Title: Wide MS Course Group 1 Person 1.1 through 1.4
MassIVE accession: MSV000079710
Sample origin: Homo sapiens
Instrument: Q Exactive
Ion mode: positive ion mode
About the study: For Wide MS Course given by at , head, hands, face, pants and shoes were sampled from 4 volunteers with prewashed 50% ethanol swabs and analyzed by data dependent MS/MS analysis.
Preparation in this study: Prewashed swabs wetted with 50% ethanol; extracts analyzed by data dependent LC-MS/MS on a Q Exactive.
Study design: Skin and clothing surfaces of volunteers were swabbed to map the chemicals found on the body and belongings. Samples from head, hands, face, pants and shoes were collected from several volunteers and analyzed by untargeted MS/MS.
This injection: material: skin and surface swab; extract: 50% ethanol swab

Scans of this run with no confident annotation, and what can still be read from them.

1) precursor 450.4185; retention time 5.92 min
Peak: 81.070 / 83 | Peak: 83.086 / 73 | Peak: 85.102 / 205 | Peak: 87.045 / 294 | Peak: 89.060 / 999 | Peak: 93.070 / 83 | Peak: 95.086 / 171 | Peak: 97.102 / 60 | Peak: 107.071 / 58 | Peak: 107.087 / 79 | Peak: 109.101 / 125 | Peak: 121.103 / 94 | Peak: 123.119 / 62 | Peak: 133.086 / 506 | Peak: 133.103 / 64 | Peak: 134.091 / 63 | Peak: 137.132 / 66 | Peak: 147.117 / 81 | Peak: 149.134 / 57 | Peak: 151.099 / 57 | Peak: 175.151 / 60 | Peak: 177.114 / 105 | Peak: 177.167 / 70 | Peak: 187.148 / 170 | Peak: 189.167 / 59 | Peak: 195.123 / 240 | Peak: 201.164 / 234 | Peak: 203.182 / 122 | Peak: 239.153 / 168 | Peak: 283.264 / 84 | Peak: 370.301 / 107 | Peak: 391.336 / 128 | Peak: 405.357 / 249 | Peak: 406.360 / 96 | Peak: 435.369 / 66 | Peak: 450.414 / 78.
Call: Small ions: 147.117 C11H15+, 137.132 C10H17+, 133.086 C6H13O3+, 109.101 C8H13+, 107.071 C4H11O3+, 97.102 C7H13+, 95.086 C7H11+, 93.070 C7H9+, 89.060 C4H9O2+, 87.045 C4H7O2+, 85.102 C6H13+, 83.086 C6H11+. No formula scored well. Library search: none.

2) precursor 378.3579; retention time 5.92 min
Peak: 83.086 / 30 | Peak: 85.102 / 189 [C6H13+] | Peak: 89.060 / 999 | Peak: 90.063 / 48 | Peak: 97.102 / 35 | Peak: 107.071 / 72 [C4H11O3+] | Peak: 133.086 / 278 | Peak: 151.096 / 744 [C6H15O4+] | Peak: 152.100 / 60 | Peak: 361.331 / 134 [C21H45O4+] | Peak: 362.334 / 39.
Call: [M+NH4]+ of C21H44O4; a weak lead is 2-[2-(2-pentadecoxyethoxy)ethoxy]ethanol, CCCCCCCCCCCCCCCOCCOCCOCCO or something close to it.
Possible structures for C21H44O4 [M+NH4]+ (probability): 2-[2-(2-pentadecoxyethoxy)ethoxy]ethanol, CCCCCCCCCCCCCCCOCCOCCOCCO (0.66); something else (0.34)

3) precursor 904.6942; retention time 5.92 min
Peak: 81.071 / 47 [C6H9+] | Peak: 83.087 / 32 | Peak: 85.077 / 26 | Peak: 85.102 / 77 [C6H13+] | Peak: 87.045 / 156 [C4H7O2+] | Peak: 89.060 / 241 [C4H9O2+] | Peak: 93.071 / 24 | Peak: 95.087 / 43 | Peak: 97.102 / 79 [C7H13+] | Peak: 99.081 / 34 | Peak: 101.096 / 115 [C6H13O+] | Peak: 107.087 / 23 | Peak: 109.103 / 27 | Peak: 115.076 / 53 [C6H11O2+] | Peak: 115.112 / 677 [C7H15O+] | Peak: 116.116 / 42 | Peak: 117.091 / 456 [C6H13O2+] | Peak: 118.095 / 36 | Peak: 121.103 / 28 | Peak: 125.097 / 25 | Peak: 133.086 / 127 [C6H13O3+] | Peak: 159.119 / 22 | Peak: 159.138 / 35 | Peak: 173.133 / 30 | Peak: 173.153 / 999 [C10H21O2+] | Peak: 174.157 / 117 | Peak: 175.133 / 95 [C9H19O3+] | Peak: 177.112 / 41 [C8H17O4+] | Peak: 231.195 / 113 [C13H27O3+] | Peak: 233.178 / 41 | Peak: 447.346 / 98 [C28H47O4+] | Peak: 448.359 / 25 | Peak: 603.547 / 23 | Peak: 605.551 / 60 | Peak: 606.562 / 21 | Peak: 904.694 / 31 [C46H98NO15+ precursor].
Call: Ion formula probably C46H98NO15+.
Possible structures for C46H94O15 [M+NH4]+ (probability): CCCCOCC(C)OCC(C)OCC(C)OCC(C)OCC(C)OCC(C)OCC(C)OCC(C)OCC(C)OCC(C)OCC(C)OCC(C)OCC(C)OCC(C)O (0.43); CCCCOC(C)COC(C)COC(C)COC(C)COC(C)COC(C)COC(C)COC(C)COC(C)COC(C)COC(C)COC(C)COC(C)COC(C)CO (0.09); something else (0.48)

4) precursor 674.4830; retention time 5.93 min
Peak: 81.070 / 155 [C6H9+] | Peak: 83.086 / 526 [C6H11+] | Peak: 85.103 / 115 | Peak: 89.060 / 268 | Peak: 93.071 / 81 | Peak: 95.086 / 195 [C7H11+] | Peak: 97.102 / 348 [C7H13+] | Peak: 107.086 / 136 [C8H11+] | Peak: 109.101 / 164 [C8H13+] | Peak: 111.081 / 275 [C7H11O+] | Peak: 125.096 / 492 | Peak: 133.086 / 149 | Peak: 135.081 / 73 | Peak: 139.075 / 100 [C8H11O2+] | Peak: 153.091 / 96 [C9H13O2+] | Peak: 157.086 / 187 [C8H13O3+] | Peak: 171.102 / 95 [C9H15O3+] | Peak: 175.096 / 499 [C8H15O4+] | Peak: 189.112 / 526 [C9H17O4+] | Peak: 213.112 / 858 [C11H17O4+] | Peak: 214.115 / 105 | Peak: 227.127 / 999 [C12H19O4+] | Peak: 228.131 / 132 | Peak: 231.126 / 77 | Peak: 245.142 / 93 | Peak: 313.273 / 106 [C19H37O3+] | Peak: 383.206 / 706 | Peak: 384.210 / 189 | Peak: 401.217 / 450 [C20H33O8+] | Peak: 402.220 / 147 | Peak: 469.352 / 321 [C27H49O6+] | Peak: 470.355 / 105 | Peak: 483.367 / 400 [C28H51O6+] | Peak: 484.372 / 155 | Peak: 639.447 / 333 [C36H63O9+] | Peak: 640.448 / 189.
Call: Ion formula probably C36H68NO10+.

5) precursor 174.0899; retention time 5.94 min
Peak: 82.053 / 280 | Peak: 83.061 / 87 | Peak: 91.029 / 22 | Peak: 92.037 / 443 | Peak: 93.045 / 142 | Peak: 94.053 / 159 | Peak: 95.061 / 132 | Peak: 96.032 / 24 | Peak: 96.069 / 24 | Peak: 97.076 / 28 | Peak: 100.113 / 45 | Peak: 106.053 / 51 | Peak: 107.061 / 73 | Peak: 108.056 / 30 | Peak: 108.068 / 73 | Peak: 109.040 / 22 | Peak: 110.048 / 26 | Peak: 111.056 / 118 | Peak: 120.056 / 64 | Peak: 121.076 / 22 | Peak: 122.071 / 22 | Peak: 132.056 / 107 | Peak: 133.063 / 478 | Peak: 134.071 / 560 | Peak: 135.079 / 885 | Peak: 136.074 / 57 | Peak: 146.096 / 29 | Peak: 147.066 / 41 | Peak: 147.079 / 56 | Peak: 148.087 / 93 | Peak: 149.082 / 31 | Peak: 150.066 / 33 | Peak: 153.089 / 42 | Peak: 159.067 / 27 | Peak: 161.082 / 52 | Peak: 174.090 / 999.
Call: Small ions: 161.082 C8H9N4+, 134.071 C7H8N3+, 132.056 C7H6N3+, 120.056 C6H6N3+, 107.061 C6H7N2+, 95.061 C5H7N2+. No formula scored well. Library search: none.

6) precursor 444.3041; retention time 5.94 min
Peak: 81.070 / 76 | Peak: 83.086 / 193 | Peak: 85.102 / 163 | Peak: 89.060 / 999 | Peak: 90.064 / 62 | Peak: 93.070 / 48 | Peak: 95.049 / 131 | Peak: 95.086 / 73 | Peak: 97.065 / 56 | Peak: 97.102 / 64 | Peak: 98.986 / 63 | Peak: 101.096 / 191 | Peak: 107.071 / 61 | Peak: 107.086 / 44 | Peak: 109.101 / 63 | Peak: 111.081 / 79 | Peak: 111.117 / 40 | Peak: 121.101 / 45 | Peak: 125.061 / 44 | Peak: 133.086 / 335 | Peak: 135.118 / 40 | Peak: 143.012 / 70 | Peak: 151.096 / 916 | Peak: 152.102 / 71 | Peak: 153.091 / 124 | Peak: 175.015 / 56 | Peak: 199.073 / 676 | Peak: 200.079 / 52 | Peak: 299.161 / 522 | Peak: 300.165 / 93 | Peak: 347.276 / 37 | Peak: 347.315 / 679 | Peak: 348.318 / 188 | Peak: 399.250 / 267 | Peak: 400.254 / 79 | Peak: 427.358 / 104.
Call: Small ions: 151.096 C6H15O4+, 133.086 C6H13O3+, 111.081 C7H11O+, 109.101 C8H13+, 107.071 C4H11O3+, 101.096 C6H13O+, 97.102 C7H13+, 97.065 C6H9O+, 95.086 C7H11+, 95.049 C6H7O+, 89.060 C4H9O2+, 85.102 C6H13+, 83.086 C6H11+, 81.070 C6H9+. No formula scored well. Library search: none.

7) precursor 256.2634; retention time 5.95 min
Peak: 81.071 / 17 | Peak: 83.086 / 65 [C6H11+] | Peak: 84.081 / 108 [C5H10N+] | Peak: 85.085 / 7 | Peak: 85.102 / 13 | Peak: 95.087 / 20 | Peak: 97.102 / 54 [C7H13+] | Peak: 98.098 / 18 | Peak: 109.103 / 15 | Peak: 111.081 / 7 [C7H11O+] | Peak: 111.118 / 12 | Peak: 175.100 / 12 | Peak: 214.110 / 6 | Peak: 216.127 / 6 | Peak: 238.257 / 30 | Peak: 256.263 / 999 [C16H34NO+ precursor].
Call: Ion formula C16H34NO+; adduct and structure open. A better scan would help confirm this.

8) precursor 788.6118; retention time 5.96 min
Peak: 81.071 / 25 | Peak: 83.086 / 58 [C6H11+] | Peak: 85.077 / 23 | Peak: 85.102 / 192 [C6H13+] | Peak: 87.045 / 137 [C4H7O2+] | Peak: 89.060 / 999 [C4H9O2+] | Peak: 90.063 / 43 | Peak: 95.086 / 26 | Peak: 97.102 / 75 [C7H13+] | Peak: 99.117 / 21 | Peak: 101.061 / 24 | Peak: 109.101 / 24 | Peak: 111.117 / 41 [C8H15+] | Peak: 115.075 / 45 [C6H11O2+] | Peak: 117.091 / 153 [C6H13O2+] | Peak: 131.070 / 40 | Peak: 133.086 / 577 [C6H13O3+] | Peak: 134.089 / 36 | Peak: 161.117 / 20 | Peak: 175.098 / 23 | Peak: 177.112 / 177 [C8H17O4+] | Peak: 178.115 / 22 | Peak: 221.138 / 36 | Peak: 227.127 / 23 | Peak: 283.175 / 21 | Peak: 311.294 / 41 [C20H39O2+] | Peak: 312.297 / 44 | Peak: 313.308 / 35 | Peak: 357.335 / 33 | Peak: 447.347 / 34 | Peak: 788.619 / 33.
Call: [M+NH4]+ of C40H82O13; a weak lead is CCCCCCCCCCCCCCCCOCCOCCOCCOCCOCCOCCOCCOCCOCCOCCOCCOCCO or something close to it. Likely class: Organooxygen compounds.
Possible structures for C40H82O13 [M+NH4]+ (probability): CCCCCCCCCCCCCCCCOCCOCCOCCOCCOCCOCCOCCOCCOCCOCCOCCOCCO (0.38); CCCCCCCCC(CCCCCC)COCCOCCOCCOCCOCCOCCOCCOCCOCCOCCOCCOCCO (0.05); CCCCCCCCCCCCC(CC)COCCOCCOCCOCCOCCOCCOCCOCCOCCOCCOCCOCCO (0.04); something else (0.53)

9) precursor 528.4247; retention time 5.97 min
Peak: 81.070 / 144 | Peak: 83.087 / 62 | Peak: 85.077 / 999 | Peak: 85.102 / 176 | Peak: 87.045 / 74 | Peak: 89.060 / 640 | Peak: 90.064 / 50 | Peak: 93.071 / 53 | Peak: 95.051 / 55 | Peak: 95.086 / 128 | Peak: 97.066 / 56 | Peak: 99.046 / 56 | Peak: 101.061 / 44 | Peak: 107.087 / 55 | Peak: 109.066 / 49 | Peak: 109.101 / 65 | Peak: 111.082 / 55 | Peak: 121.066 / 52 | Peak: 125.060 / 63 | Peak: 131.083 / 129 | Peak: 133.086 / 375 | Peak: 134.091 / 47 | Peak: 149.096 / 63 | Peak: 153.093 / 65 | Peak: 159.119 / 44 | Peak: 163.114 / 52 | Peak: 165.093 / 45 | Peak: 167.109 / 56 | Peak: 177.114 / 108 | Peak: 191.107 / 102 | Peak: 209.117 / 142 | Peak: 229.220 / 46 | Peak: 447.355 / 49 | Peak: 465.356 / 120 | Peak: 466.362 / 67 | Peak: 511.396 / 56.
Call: Small ions: 149.096 C10H13O+, 133.086 C6H13O3+, 125.060 C7H9O2+, 109.101 C8H13+, 95.086 C7H11+, 89.060 C4H9O2+, 87.045 C4H7O2+, 85.102 C6H13+, 85.077 C4H9N2+, 81.070 C6H9+. No formula scored well. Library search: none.

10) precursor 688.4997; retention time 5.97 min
Peak: 79.055 / 38 | Peak: 81.070 / 76 [C6H9+] | Peak: 83.086 / 116 [C6H11+] | Peak: 85.102 / 60 [C6H13+] | Peak: 89.060 / 90 | Peak: 93.070 / 33 | Peak: 95.086 / 70 [C7H11+] | Peak: 97.102 / 368 [C7H13+] | Peak: 98.105 / 26 | Peak: 107.086 / 102 [C8H11+] | Peak: 109.101 / 68 [C8H13+] | Peak: 117.091 / 31 | Peak: 125.096 / 533 | Peak: 126.099 / 45 | Peak: 133.086 / 37 | Peak: 135.080 / 63 | Peak: 143.107 / 49 [C8H15O2+] | Peak: 153.091 / 84 [C9H13O2+] | Peak: 171.101 / 120 [C9H15O3+] | Peak: 189.112 / 541 [C9H17O4+] | Peak: 190.115 / 55 | Peak: 227.128 / 999 [C12H19O4+] | Peak: 228.131 / 142 | Peak: 239.237 / 22 | Peak: 245.138 / 85 [C12H21O5+] | Peak: 313.273 / 47 [C19H37O3+] | Peak: 397.222 / 437 | Peak: 398.225 / 115 | Peak: 415.232 / 309 [C21H35O8+] | Peak: 416.236 / 82 | Peak: 447.346 / 30 | Peak: 465.356 / 25 | Peak: 483.367 / 362 [C28H51O6+] | Peak: 484.371 / 143 | Peak: 653.461 / 206 [C37H65O9+] | Peak: 654.465 / 108.
Call: Ion formula probably C37H70NO10+.

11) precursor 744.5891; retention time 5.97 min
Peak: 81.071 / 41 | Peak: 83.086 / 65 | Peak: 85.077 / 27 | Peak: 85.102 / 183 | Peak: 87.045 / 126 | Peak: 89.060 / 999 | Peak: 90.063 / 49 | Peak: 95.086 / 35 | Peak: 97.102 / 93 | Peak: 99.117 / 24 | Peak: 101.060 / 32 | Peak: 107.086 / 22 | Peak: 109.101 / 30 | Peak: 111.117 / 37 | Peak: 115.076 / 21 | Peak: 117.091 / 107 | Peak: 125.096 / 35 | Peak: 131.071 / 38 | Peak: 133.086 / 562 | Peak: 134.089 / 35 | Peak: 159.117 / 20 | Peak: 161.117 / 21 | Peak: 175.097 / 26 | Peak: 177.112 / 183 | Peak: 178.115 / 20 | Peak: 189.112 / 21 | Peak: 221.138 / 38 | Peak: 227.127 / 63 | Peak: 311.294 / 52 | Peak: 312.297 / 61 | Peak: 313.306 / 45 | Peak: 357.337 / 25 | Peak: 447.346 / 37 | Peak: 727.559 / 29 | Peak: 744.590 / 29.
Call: Small ions: 133.086 C6H13O3+, 117.091 C6H13O2+, 97.102 C7H13+, 89.060 C4H9O2+, 87.045 C4H7O2+, 85.102 C6H13+, 83.086 C6H11+. No formula scored well. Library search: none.

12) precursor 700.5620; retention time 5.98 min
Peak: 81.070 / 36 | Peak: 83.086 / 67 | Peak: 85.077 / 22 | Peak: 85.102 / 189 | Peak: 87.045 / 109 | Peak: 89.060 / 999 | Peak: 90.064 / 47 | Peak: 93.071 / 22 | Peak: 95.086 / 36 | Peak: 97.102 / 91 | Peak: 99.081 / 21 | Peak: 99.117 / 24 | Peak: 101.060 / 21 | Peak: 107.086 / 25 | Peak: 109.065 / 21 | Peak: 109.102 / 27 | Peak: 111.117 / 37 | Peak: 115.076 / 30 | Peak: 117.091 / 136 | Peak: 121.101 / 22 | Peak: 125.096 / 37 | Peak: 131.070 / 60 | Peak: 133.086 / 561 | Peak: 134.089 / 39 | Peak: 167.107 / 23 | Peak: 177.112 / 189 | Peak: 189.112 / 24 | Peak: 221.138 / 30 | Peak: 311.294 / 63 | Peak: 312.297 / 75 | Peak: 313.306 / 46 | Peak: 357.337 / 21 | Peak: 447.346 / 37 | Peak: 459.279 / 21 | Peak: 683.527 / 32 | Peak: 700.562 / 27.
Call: Small ions: 133.086 C6H13O3+, 131.070 C6H11O3+, 117.091 C6H13O2+, 97.102 C7H13+, 89.060 C4H9O2+, 87.045 C4H7O2+, 85.102 C6H13+, 83.086 C6H11+. No formula scored well. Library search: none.

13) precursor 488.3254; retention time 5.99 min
Peak: 81.070 / 54 [C6H9+] | Peak: 83.086 / 46 [C6H11+] | Peak: 85.102 / 181 [C6H13+] | Peak: 87.045 / 24 | Peak: 89.060 / 999 [C4H9O2+] | Peak: 90.063 / 43 | Peak: 95.086 / 65 [C7H11+] | Peak: 97.102 / 64 [C7H13+] | Peak: 107.071 / 82 [C4H11O3+] | Peak: 109.065 / 49 [C7H9O+] | Peak: 109.101 / 26 | Peak: 115.112 / 52 [C7H15O+] | Peak: 117.091 / 108 [C6H13O2+] | Peak: 133.086 / 461 [C6H13O3+] | Peak: 134.089 / 30 | Peak: 151.097 / 72 [C6H15O4+] | Peak: 173.154 / 86 [C10H21O2+] | Peak: 175.133 / 43 [C9H19O3+] | Peak: 177.112 / 133 [C8H17O4+] | Peak: 195.123 / 428 [C8H19O5+] | Peak: 196.126 / 35 | Peak: 215.128 / 22 | Peak: 285.278 / 30 | Peak: 313.273 / 32 | Peak: 345.208 / 27 | Peak: 391.341 / 871 [C22H47O5+] | Peak: 392.345 / 285 | Peak: 393.348 / 24 | Peak: 447.344 / 37 | Peak: 453.359 / 29.
Call: Likely CCCCCCCCCCCCCCOCCOCCOCCOCCOS(=O)(=O)O or a close isomer (C22H46O8S, [M+NH4]+).
Possible structures for C22H46O8S [M+NH4]+ (probability): CCCCCCCCCCCCCCOCCOCCOCCOCCOS(=O)(=O)O (0.72); something else (0.28)

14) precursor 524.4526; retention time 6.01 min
Peak: 83.086 / 43 [C6H11+] | Peak: 85.077 / 22 | Peak: 85.102 / 192 [C6H13+] | Peak: 87.045 / 44 [C4H7O2+] | Peak: 89.060 / 999 | Peak: 90.064 / 39 | Peak: 97.102 / 58 [C7H13+] | Peak: 99.117 / 27 | Peak: 111.117 / 35 | Peak: 117.091 / 38 | Peak: 126.103 / 37 | Peak: 128.082 / 22 | Peak: 128.118 / 29 | Peak: 133.086 / 561 | Peak: 134.089 / 32 | Peak: 177.112 / 176 | Peak: 178.116 / 26 | Peak: 195.123 / 27 | Peak: 221.137 / 23 | Peak: 239.149 / 25 | Peak: 283.175 / 132 [C12H27O7+] | Peak: 284.179 / 21 | Peak: 313.309 / 45 | Peak: 327.201 / 29 | Peak: 447.346 / 31 | Peak: 507.426 / 116 [C28H59O7+] | Peak: 508.430 / 45 | Peak: 509.404 / 24.
Call: [M+NH4]+ of C28H58O7; a weak lead is CCCCCCCCCCCCCCCCOCCOCCOCCOCCOCCOCCO or something close to it.
Possible structures for C28H58O7 [M+NH4]+ (probability): CCCCCCCCCCCCCCCCOCCOCCOCCOCCOCCOCCO (0.49); something else (0.51)

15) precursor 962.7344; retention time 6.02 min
Peak: 85.102 / 22 | Peak: 87.044 / 39 | Peak: 89.060 / 82 [C4H9O2+] | Peak: 97.101 / 42 [C7H13+] | Peak: 99.081 / 37 | Peak: 101.096 / 116 [C6H13O+] | Peak: 115.076 / 70 [C6H11O2+] | Peak: 115.112 / 676 [C7H15O+] | Peak: 116.117 / 47 | Peak: 117.091 / 461 [C6H13O2+] | Peak: 118.096 / 27 | Peak: 133.087 / 26 | Peak: 159.138 / 41 [C9H19O2+] | Peak: 173.133 / 33 | Peak: 173.154 / 999 [C10H21O2+] | Peak: 174.157 / 107 | Peak: 175.133 / 87 [C9H19O3+] | Peak: 231.195 / 107 [C13H27O3+] | Peak: 232.202 / 27 | Peak: 233.174 / 55 [C12H25O4+] | Peak: 311.299 / 44 | Peak: 447.347 / 90 [C28H47O4+] | Peak: 448.358 / 33.
Call: Ion formula probably C49H104NO16+.
Possible structures for C49H100O16 [M+NH4]+ (probability): CCCCOCC(C)OCC(C)OCC(C)OCC(C)OCC(C)OCC(C)OCC(C)OCC(C)OCC(C)OCC(C)OCC(C)OCC(C)OCC(C)OCC(C)OCC(C)O (in silico) (0.13); something else (0.87)
